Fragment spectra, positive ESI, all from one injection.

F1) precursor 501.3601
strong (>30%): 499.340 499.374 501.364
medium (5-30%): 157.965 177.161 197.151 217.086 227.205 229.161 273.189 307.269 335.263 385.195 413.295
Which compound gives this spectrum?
No confident formula. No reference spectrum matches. Retention 577 s.

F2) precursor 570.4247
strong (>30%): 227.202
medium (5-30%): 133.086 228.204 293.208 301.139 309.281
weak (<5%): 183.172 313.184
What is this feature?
Fragments: 309.281 C20H37O2+, 293.208 C18H29O3+, 227.202 C14H27O2+. Tentative composition C28H60NO10+. Retention 595 s.
Candidates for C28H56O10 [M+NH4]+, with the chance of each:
  CCCCCCCCCCCC(=O)OCCOCCOCCOCCOCCOCCOCCOCCO 0.40
  other 0.60

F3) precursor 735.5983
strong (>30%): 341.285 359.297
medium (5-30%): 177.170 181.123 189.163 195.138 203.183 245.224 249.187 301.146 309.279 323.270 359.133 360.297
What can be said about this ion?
Tentative composition C48H79O5+. This scan alone may not settle the call. Retention 601 s.
Candidates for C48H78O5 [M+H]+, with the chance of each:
  CC(CCC(=O)OC1CCC2(C)C(CCC3C2CCC2(C)C(C(C)CCC(=O)O)CCC32)C1)C1CCC2C3CCC4CC(O)CCC4(C)C3CCC12C 0.16
  CC(CCC(=O)OC(=O)CCC(C)C1CCC2C3CCC4CC(O)CCC4(C)C3CCC12C)C1CCC2C3CCC4CC(O)CCC4(C)C3CCC12C 0.03
  other 0.81

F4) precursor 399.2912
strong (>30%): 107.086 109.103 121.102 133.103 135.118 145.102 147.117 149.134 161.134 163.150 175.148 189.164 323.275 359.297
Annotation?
[M+Na]+ of C24H40O3; probably Lithocholic acid, CC(CCC(=O)O)C1CCC2C3CCC4CC(O)CCC4(C)C3CCC12C or a near isomer. This scan alone may not settle the call. Retention 602 s.
Candidates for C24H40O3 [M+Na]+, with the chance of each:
  Lithocholic acid, CC(CCC(=O)O)C1CCC2C3CCC4CC(O)CCC4(C)C3CCC12C 0.41
  CC(CCC(=O)O)C1CCC2C3CCC4CCCCC4(C)C3C(O)CC12C 0.08
  7alpha-Hydroxy-5beta-cholan-24-oic Acid, CC(CCC(=O)O)C1CCC2C3C(O)CC4CCCCC4(C)C3CCC12C 0.07
  CC(CCC(=O)O)C1CCC2C3CC(O)C4CCCCC4(C)C3CCC12C 0.03
  CC(CCC(=O)O)C1CCC2C3CCC4CC(O)CCC4C3CCCC12C 0.03
  other 0.38

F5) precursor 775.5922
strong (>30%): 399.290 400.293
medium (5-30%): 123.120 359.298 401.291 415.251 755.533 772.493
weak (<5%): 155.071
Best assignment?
No confident formula. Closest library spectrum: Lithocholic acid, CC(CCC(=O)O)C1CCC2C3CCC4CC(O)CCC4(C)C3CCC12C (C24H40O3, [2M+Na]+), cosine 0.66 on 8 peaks; too weak to name it. Retention 602 s.

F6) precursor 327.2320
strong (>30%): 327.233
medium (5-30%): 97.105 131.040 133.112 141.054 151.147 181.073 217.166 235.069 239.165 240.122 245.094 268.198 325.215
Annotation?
Tentative composition C20H32NaO2+. This scan alone may not settle the call. Retention 608 s.

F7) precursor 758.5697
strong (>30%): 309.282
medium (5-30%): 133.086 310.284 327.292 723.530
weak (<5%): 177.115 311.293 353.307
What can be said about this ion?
Formula candidates: C42H81NO8P+ (score 0.32, explains 94%). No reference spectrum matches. Retention 614 s.

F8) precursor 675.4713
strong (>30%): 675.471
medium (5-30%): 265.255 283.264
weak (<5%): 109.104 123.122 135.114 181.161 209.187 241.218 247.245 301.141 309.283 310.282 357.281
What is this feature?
No confident formula. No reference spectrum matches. Retention 616 s.

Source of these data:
Species: Homo sapiens
Acquired on: maXis
Study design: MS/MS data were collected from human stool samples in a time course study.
Material: stool
Method: maXis instrument, MS/MS
Data set: Human Stool Study from Human Stool
MassIVE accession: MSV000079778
